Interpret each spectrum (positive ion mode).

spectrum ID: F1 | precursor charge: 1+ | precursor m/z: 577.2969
577.2952 <100> precursor,
70.0656 <52> C4H8N+,
230.1138 <42> C9H16N3O4+,
326.2073 <40> C16H28N3O4+,
434.2015 <32> C18H29N5NaO6+,
478.2291 <27>,
229.1548 <23> C11H21N2O3+,
263.1074 <12>,
533.2716 <10>,
86.0967 <9> C5H12N+,
306.1409 <9> C10H20N5O6+,
335.1692 <8>,
84.0810 <8> C5H10N+,
129.1017 <7> C6H13N2O+,
361.0052 <7>,
453.2132 <7> C24H29N4O5+,
291.1452 <7> C14H19N4O3+,
469.5150 <6>,
283.3379 <6>,
130.0504 <6> C5H8NO3+,
300.2198 <6> C19H28N2O+•,
72.0812 <6> C4H10N+
//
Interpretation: Tentative composition C25H42N6NaO8+. This ion alone may not settle the call. It comes off at 1.9 min.

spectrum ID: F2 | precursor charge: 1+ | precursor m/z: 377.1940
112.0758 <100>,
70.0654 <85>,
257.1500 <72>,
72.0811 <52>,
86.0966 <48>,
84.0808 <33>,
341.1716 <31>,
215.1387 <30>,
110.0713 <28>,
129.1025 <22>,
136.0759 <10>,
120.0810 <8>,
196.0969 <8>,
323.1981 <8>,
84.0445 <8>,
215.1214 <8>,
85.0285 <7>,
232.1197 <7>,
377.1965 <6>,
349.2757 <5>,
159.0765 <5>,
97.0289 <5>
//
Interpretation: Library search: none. Formula: undetermined. Fragments with one fitting formula: 159.0765 C6H11N2O3+, 136.0759 C8H10NO+, 129.1025 C6H13N2O+, 120.0810 C8H10N+, 112.0758 C6H10NO+, 110.0713 C5H8N3+, 97.0289 C5H5O2+, 86.0966 C5H12N+, 85.0285 C4H5O2+, 84.0808 C5H10N+, 84.0445 C4H6NO+, 72.0811 C4H10N+, 70.0654 C4H8N+. Commonly read as 110.0713 (histidine immonium), 86.0966 (leucine or isoleucine immonium), 84.0808 (lysine or pipecolate immonium), though other structures fit. It comes off at 1.9 min.

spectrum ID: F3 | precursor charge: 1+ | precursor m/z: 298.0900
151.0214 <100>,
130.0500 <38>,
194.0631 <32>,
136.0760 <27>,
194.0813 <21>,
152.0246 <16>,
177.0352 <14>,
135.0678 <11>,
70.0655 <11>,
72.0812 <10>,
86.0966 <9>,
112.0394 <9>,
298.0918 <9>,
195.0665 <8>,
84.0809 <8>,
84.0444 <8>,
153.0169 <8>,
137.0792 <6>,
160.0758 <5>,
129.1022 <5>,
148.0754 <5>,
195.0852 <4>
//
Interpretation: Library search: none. Formula: undetermined. Fragments with one fitting formula: 136.0760 C8H10NO+, 130.0500 C5H8NO3+, 112.0394 C5H6NO2+, 86.0966 C5H12N+, 84.0809 C5H10N+, 84.0444 C4H6NO+, 72.0812 C4H10N+, 70.0655 C4H8N+. Commonly read as 136.0760 (tyrosine immonium), though other structures fit. It comes off at 1.8 min.

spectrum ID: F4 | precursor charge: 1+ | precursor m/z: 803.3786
70.0655 <100> C4H8N+,
86.0965 <40> C5H12N+,
167.0817 <39> C8H11N2O2+,
224.1032 <26> C10H14N3O3+,
185.0921 <21> C8H13N2O3+,
157.0972 <18> C7H13N2O2+,
217.0819 <18> C8H13N2O5+,
155.0816 <17> C7H11N2O2+,
415.2557 <17>,
311.1336 <15> C12H23O9+,
245.0762 <14> C9H13N2O6+,
280.1653 <13> C14H22N3O3+,
242.1130 <13> C10H16N3O4+,
127.0866 <12> C6H11N2O+,
231.1704 <10> C11H23N2O3+,
173.1285 <10> C8H17N2O2+,
116.0707 <9> C5H10NO2+,
155.1179 <9> C8H15N2O+,
298.1735 <8>,
201.1235 <8> C9H17N2O3+,
309.1916 <7>,
371.1187 <7>
//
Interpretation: Tentative composition C33H55N8O15+. Class: Polypeptides. It comes off at 2.6 min.

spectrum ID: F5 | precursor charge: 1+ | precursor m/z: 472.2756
89.0598 <100> C4H9O2+,
70.0655 <90>,
86.0966 <82>,
72.0811 <58>,
129.1023 <49>,
133.0860 <48> C6H13O3+,
87.0442 <47> C4H7O2+,
455.2491 <41> C20H39O11+ (loss of NH3),
99.0441 <38> C5H7O2+,
84.0809 <36>,
111.0441 <30> C6H7O2+,
155.0705 <23> C8H11O3+,
69.0338 <21> C4H5O+,
229.1545 <19>,
120.0810 <14>,
84.0447 <13>,
185.1650 <12>,
83.0492 <11> C5H7O+,
125.0598 <11> C7H9O2+,
187.1442 <11>,
151.0967 <9> C6H15O4+,
102.0549 <9>
//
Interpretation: The ion is C20H42NO11+. A better scan would help confirm this. It comes off at 2.6 min.

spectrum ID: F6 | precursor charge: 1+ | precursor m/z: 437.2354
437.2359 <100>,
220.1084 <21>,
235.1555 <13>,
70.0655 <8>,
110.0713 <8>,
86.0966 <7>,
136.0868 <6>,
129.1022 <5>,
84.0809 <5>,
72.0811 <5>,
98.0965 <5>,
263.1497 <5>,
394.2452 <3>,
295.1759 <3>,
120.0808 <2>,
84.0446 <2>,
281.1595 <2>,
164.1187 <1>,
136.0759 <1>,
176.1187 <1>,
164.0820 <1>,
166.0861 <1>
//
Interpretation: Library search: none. Ranked ion formulas (unconfirmed): C16H33N6O8+ (96% of fragment height). Fragments with one fitting formula: 136.0868 C7H10N3+, 136.0759 C8H10NO+, 129.1022 C6H13N2O+, 120.0808 C8H10N+, 110.0713 C5H8N3+, 98.0965 C6H12N+, 86.0966 C5H12N+, 84.0809 C5H10N+, 84.0446 C4H6NO+, 72.0811 C4H10N+, 70.0655 C4H8N+. Commonly read as 110.0713 (histidine immonium), 86.0966 (leucine or isoleucine immonium), 84.0809 (lysine or pipecolate immonium), though other structures fit. It comes off at 2.6 min.

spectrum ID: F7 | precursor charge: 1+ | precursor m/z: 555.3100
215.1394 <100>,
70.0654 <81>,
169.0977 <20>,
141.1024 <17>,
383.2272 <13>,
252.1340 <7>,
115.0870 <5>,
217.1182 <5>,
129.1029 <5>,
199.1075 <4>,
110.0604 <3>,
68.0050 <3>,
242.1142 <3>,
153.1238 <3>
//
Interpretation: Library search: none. Formula: undetermined. Fragments with one fitting formula: 169.0977 C8H13N2O2+, 141.1024 C7H13N2O+, 115.0870 C5H11N2O+, 70.0654 C4H8N+. Commonly read as 70.0654 (proline immonium), though other structures fit. It comes off at 1.8 min.

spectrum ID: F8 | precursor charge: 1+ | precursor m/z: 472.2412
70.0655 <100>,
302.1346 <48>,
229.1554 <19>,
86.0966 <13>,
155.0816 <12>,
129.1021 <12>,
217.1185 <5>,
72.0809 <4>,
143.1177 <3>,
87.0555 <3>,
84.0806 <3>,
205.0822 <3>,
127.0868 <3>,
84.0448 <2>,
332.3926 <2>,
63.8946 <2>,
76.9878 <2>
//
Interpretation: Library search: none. Formula: undetermined. Fragments with one fitting formula: 155.0816 C7H11N2O2+, 129.1021 C6H13N2O+, 86.0966 C5H12N+, 70.0655 C4H8N+. Commonly read as 70.0655 (proline immonium), though other structures fit. It comes off at 1.8 min.

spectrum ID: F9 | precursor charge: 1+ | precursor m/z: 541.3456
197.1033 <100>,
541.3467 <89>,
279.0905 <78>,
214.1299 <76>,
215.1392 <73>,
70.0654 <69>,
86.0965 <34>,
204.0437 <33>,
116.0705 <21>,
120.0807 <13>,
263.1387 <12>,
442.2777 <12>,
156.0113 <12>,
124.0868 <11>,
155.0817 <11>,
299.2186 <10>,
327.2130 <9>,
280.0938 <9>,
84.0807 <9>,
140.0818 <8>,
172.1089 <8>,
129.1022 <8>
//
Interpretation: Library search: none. Formula: undetermined. Fragments with one fitting formula: 155.0817 C7H11N2O2+, 140.0818 C6H10N3O+, 129.1022 C6H13N2O+, 124.0868 C6H10N3+, 120.0807 C8H10N+, 116.0705 C5H10NO2+, 86.0965 C5H12N+, 84.0807 C5H10N+, 70.0654 C4H8N+. Commonly read as 86.0965 (leucine or isoleucine immonium), 70.0654 (proline immonium), though other structures fit. It comes off at 2.3 min.

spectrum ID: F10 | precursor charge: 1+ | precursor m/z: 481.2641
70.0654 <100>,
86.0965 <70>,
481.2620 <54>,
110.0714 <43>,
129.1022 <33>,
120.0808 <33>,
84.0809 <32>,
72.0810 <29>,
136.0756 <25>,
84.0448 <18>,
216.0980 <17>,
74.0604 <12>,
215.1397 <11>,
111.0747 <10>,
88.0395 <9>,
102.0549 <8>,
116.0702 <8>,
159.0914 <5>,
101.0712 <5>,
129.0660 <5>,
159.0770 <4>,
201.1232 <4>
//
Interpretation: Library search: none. Formula: undetermined. Fragments with one fitting formula: 159.0914 C10H11N2+, 136.0756 C8H10NO+, 129.1022 C6H13N2O+, 120.0808 C8H10N+, 116.0702 C5H10NO2+, 110.0714 C5H8N3+, 102.0549 C4H8NO2+, 101.0712 C4H9N2O+, 88.0395 C3H6NO2+, 86.0965 C5H12N+, 84.0809 C5H10N+, 84.0448 C4H6NO+, 74.0604 C3H8NO+, 72.0810 C4H10N+, 70.0654 C4H8N+. Commonly read as 136.0756 (tyrosine immonium), 120.0808 (phenylalanine immonium), 110.0714 (histidine immonium), though other structures fit. It comes off at 2.8 min.

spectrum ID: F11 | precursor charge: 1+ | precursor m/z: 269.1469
269.1469 <100> precursor,
168.0996 <45> C7H15NNaO2+,
225.1211 <45> C9H18N2NaO3+ (loss of C2H4O),
86.0964 <10> C5H12N+,
84.0808 <8> C5H10N+,
120.0808 <6> C8H10N+,
70.0654 <6> C4H8N+,
129.1023 <6> C6H13N2O+,
110.0710 <4>,
193.0945 <3> C8H14N2NaO2+ (loss of C3H8O2),
72.0811 <3> C4H10N+,
156.0766 <1>,
169.1031 <1>,
226.1237 <1>,
69.0702 <1>,
121.0842 <1>,
166.0859 <1>,
84.0442 <1>,
136.0755 <1>,
110.0650 <1>,
112.0952 <1>,
242.1963 <1>
//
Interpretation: Likely formula C11H22N2O4 ([M+Na]+, ion C11H22N2NaO4+). Class: Carboxylic acids and derivatives. It comes off at 2.0 min.

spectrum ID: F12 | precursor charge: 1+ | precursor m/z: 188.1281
170.1176 <100> C9H16NO2+ (loss of H2O),
125.0962 <38> C8H13O+ (loss of CH5NO2),
107.0857 <29> C8H11+ (loss of CH7NO3),
135.0801 <29> C9H11O+ (loss of 2 H2O + NH3),
97.1012 <28> C7H13+ (loss of C2H5NO3),
142.1227 <26> C8H16NO+ (loss of CH2O2),
153.0910 <21> C9H13O2+ (loss of H2O + NH3),
124.1121 <17> C8H14N+ (loss of CH2O2 + H2O),
83.0858 <16> C6H11+,
152.1068 <11> C9H14NO+ (loss of 2 H2O),
79.0543 <10> C6H7+,
86.0964 <9> C5H12N+,
88.0215 <9>,
72.0810 <9> C4H10N+,
55.0547 <5> C4H7+,
84.0442 <4> C4H6NO+,
165.9812 <4>,
126.0297 <4>,
70.0653 <4>,
93.0697 <3>,
88.9525 <3>,
67.0543 <3>
//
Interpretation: Tentatively 9-amino-9-oxononanoic acid, NC(=O)CCCCCCCC(=O)O (C9H17NO3, [M+H]+). Class: Fatty Acyls. It comes off at 2.5 min.
Structure candidates for C9H17NO3 [M+H]+, most likely first: 0.51 9-amino-9-oxononanoic acid, NC(=O)CCCCCCCC(=O)O; 0.07 8-amino-7-oxononanoic acid, CC(N)C(=O)CCCCCC(=O)O; 0.05 8-amino-2-methyl-8-oxooctanoic acid, CC(CCCCCC(N)=O)C(=O)O; 0.37 none of these

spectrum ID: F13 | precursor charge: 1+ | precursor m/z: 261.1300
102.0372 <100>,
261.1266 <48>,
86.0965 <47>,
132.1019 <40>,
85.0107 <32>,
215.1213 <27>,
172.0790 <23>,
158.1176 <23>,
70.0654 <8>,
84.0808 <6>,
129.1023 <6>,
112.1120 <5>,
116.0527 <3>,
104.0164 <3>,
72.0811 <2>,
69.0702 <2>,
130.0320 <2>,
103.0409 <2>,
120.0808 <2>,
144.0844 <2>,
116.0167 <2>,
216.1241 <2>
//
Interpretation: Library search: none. Formula: undetermined. It comes off at 2.3 min.

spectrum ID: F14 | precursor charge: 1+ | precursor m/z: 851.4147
244.1655 <100> C11H22N3O3+,
245.0768 <91> C9H13N2O6+,
328.1136 <82>,
70.0655 <54> C4H8N+,
136.0759 <52> C8H10NO+,
346.1252 <46>,
217.0825 <46>,
129.1022 <45> C6H13N2O+,
147.1127 <41> C6H15N2O2+,
84.0808 <35> C5H10N+,
237.1235 <34> C12H17N2O3+,
226.1552 <32> C11H20N3O2+,
130.0865 <8> C6H12NO2+,
310.1027 <8>,
265.1191 <7>,
209.1283 <7> C11H17N2O2+,
318.1302 <6>,
72.0811 <6> C4H10N+,
491.1793 <5>,
245.1703 <5>,
101.1075 <5> C5H13N2+,
235.1454 <5>
//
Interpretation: Tentative composition C36H60N8NaO14+. This ion alone may not settle the call. It comes off at 2.0 min.

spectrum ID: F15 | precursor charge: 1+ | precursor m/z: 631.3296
86.0966 <100> C5H12N+,
157.1337 <76> C8H17N2O+,
185.1286 <47> C9H17N2O2+,
70.0655 <30> C4H8N+,
201.1233 <15> C9H17N2O3+,
429.1965 <15> C18H29N4O8+,
245.0771 <12> C9H13N2O6+,
229.1193 <11> C11H13N6+,
227.0665 <11> C9H11N2O5+,
129.1023 <11> C6H13N2O+,
102.0550 <10> C4H8NO2+,
84.0809 <9> C5H10N+,
358.1615 <8> C15H24N3O7+,
225.1966 <8> C13H25N2O+,
72.0812 <7> C4H10N+,
300.1554 <7> C13H22N3O5+,
84.0446 <7> C4H6NO+,
203.1394 <6> C9H19N2O3+,
340.1509 <6> C15H22N3O6+,
243.1339 <3>,
314.1718 <3>,
312.1534 <3>
//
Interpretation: Tentative composition C27H47N6O11+. It comes off at 2.7 min.

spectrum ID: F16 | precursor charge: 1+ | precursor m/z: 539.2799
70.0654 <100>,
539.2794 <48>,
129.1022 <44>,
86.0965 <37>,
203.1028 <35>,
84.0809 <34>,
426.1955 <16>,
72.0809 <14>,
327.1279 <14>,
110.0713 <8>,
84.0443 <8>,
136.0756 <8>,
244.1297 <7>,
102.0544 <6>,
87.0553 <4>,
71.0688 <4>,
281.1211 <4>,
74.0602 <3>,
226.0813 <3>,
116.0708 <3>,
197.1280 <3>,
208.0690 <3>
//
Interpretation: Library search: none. Formula: undetermined. Fragments with one fitting formula: 136.0756 C8H10NO+, 129.1022 C6H13N2O+, 110.0713 C5H8N3+, 102.0544 C4H8NO2+, 86.0965 C5H12N+, 84.0809 C5H10N+, 84.0443 C4H6NO+, 72.0809 C4H10N+, 70.0654 C4H8N+. Commonly read as 86.0965 (leucine or isoleucine immonium), 84.0809 (lysine or pipecolate immonium), 70.0654 (proline immonium), though other structures fit. It comes off at 2.3 min.

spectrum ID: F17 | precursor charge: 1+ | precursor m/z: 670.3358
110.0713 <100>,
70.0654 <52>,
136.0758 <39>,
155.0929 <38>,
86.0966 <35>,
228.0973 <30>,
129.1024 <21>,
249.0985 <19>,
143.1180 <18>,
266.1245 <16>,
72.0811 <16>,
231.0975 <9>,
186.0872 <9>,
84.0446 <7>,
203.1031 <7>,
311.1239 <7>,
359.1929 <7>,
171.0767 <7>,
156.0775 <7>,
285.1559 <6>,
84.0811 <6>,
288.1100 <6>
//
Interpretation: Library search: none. Formula: undetermined. Fragments with one fitting formula: 171.0767 C7H11N2O3+, 155.0929 C6H11N4O+, 143.1180 C7H15N2O+, 136.0758 C8H10NO+, 129.1024 C6H13N2O+, 110.0713 C5H8N3+, 86.0966 C5H12N+, 84.0811 C5H10N+, 84.0446 C4H6NO+, 72.0811 C4H10N+, 70.0654 C4H8N+. Commonly read as 136.0758 (tyrosine immonium), 110.0713 (histidine immonium), 86.0966 (leucine or isoleucine immonium), though other structures fit. It comes off at 2.2 min.

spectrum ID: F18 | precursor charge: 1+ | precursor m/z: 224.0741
135.0263 <100> C8H7S+ (loss of C3H7NO2),
120.0808 <39> C8H10N+,
224.0741 <19> precursor,
155.9747 <8>,
178.0685 <7> C10H12NS+ (loss of CH2O2),
200.9724 <7>,
177.9566 <6>,
207.0472 <5> C11H11O2S+ (loss of NH3),
58.9954 <4> C2H3S+,
76.0218 <4> C2H6NS+,
86.9899 <4> C3H3OS+,
91.0543 <4>,
105.0006 <4>,
136.0295 <4>,
161.0418 <4>,
73.0287 <3>,
119.0729 <3>,
144.0808 <3>,
174.9929 <2>,
121.0842 <2>,
156.9820 <2>,
84.0808 <2>
//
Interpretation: Tentatively 2-benzyl-1,3-thiazolidine-4-carboxylic acid, O=C(O)C1CSC(Cc2ccccc2)N1 (C11H13NO2S, [M+H]+). Class: Carboxylic acids and derivatives. It comes off at 2.3 min.
Structure candidates for C11H13NO2S [M+H]+, most likely first: 0.67 2-benzyl-1,3-thiazolidine-4-carboxylic acid, O=C(O)C1CSC(Cc2ccccc2)N1; 0.04 2-(4-methylphenyl)-1,3-thiazolidine-4-carboxylic acid, Cc1ccc(C2NC(C(=O)O)CS2)cc1; 0.29 none of these

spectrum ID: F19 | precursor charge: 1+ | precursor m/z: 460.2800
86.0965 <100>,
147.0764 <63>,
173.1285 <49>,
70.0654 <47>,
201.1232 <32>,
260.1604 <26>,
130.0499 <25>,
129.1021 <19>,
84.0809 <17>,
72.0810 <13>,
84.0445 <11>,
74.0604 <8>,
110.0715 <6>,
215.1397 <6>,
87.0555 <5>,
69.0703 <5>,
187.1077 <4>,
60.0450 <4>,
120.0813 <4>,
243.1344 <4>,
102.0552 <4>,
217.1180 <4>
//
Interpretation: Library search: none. Ranked ion formulas (unconfirmed): C25H38N3O5+ (100% of fragment height). If right, neutral C25H37N3O5, [M+H]+. If C25H38N3O5+: fragments: 260.1604 C11H22N3O4+, 215.1397 C10H19N2O3+, 201.1232 C9H17N2O3+, 187.1077 C8H15N2O3+, 173.1285 C8H17N2O2+, 147.0764 C5H11N2O3+, 130.0499 C5H8NO3+, 129.1021 C6H13N2O+, 110.0715 C5H8N3+, 87.0555 C3H7N2O+, 86.0965 C5H12N+, 84.0809 C5H10N+, 84.0445 C4H6NO+, 74.0604 C3H8NO+, 72.0810 C4H10N+, 70.0654 C4H8N+, 69.0703 C5H9+, 60.0450 C2H6NO+. It comes off at 2.2 min.

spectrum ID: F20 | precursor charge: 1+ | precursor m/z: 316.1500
72.0811 <100> C4H10N+,
86.0966 <44> C5H12N+,
129.1023 <39> C6H13N2O+,
110.0713 <32> C5H8N3+,
84.0809 <32> C5H10N+,
120.0809 <31> C8H10N+,
87.0554 <26> C3H7N2O+,
70.0655 <18> C4H8N+,
116.0707 <17> C5H10NO2+,
88.0394 <16> C3H6NO2+,
308.0984 <13>,
253.0928 <7>,
255.1107 <7>,
84.0445 <7> C4H6NO+,
118.0865 <7> C5H12NO2+,
55.0547 <7> C4H7+,
276.1161 <7>,
85.0285 <6> C4H5O2+,
70.0291 <5> C3H4NO+,
102.0552 <5> C4H8NO2+,
305.0879 <5>,
98.0237 <5> C4H4NO2+
//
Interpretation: Likely formula C13H21N3O6 ([M+H]+, ion C13H22N3O6+). It comes off at 2.0 min.
Structure candidates for C13H21N3O6 [M+H]+, most likely first: 0.39 Clavamycin D, CC(C)C(N)C(=O)NC(C(=O)O)C(O)C1CN2C(=O)CC2O1; 0.61 none of these

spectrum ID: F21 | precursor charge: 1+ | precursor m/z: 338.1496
338.1497 <100> precursor,
293.0916 <15> C17H13N2O3+ (loss of C2H7N),
265.0969 <11> C16H13N2O2+ (loss of C3H7NO),
266.1044 <11> C16H14N2O2+•,
294.0949 <1>,
221.1070 <1> C15H13N2+,
267.1085 <1>
//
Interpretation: [M+H]+ of C19H19N3O3, probably Zolpidem carboxylic acid, Cc1ccc2nc(-c3ccc(C(=O)O)cc3)c(CC(=O)N(C)C)n2c1. Class: Azoles. It comes off at 2.6 min.
Structure candidates for C19H19N3O3 [M+H]+, most likely first: 0.86 Zolpidem carboxylic acid, Cc1ccc2nc(-c3ccc(C(=O)O)cc3)c(CC(=O)N(C)C)n2c1; 0.09 Cc1ccc(-c2nc3ccc(C(=O)O)cn3c2CC(=O)N(C)C)cc1; 0.05 none of these

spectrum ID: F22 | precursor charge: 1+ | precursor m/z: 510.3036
110.0713 <100> C5H8N3+,
251.1501 <73> C12H19N4O2+,
223.1554 <66> C11H19N4O+,
86.0965 <27> C5H12N+,
510.3035 <23> precursor,
178.1338 <22> C10H16N3+,
242.1499 <19> C11H20N3O3+,
361.1985 <18> C17H25N6O3+,
70.0654 <12> C4H8N+,
138.0663 <10> C6H8N3O+,
243.1334 <8> C11H19N2O4+,
260.1602 <6> C11H22N3O4+,
206.1289 <5> C11H16N3O+,
131.1178 <5> C6H15N2O+,
379.2099 <5> C17H27N6O4+,
84.0808 <5> C5H10N+,
252.1533 <5>,
197.1282 <4> C10H17N2O2+,
344.1710 <4>,
129.1021 <4> C6H13N2O+,
72.0811 <4>,
166.0611 <4>
//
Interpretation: Likely formula C23H39N7O6 ([M+H]+, ion C23H40N7O6+). It comes off at 2.5 min.

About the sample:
Source: Homo sapiens
MS platform: Q Exactive
Preparation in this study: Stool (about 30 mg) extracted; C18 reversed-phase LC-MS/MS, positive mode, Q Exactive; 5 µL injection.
Sample metadata: clinical group: inflammatory bowel disease; material: feces; method: C18 reversed-phase, positive mode, Q Exactive
Dataset: SEED - Hyperbaric
Accession: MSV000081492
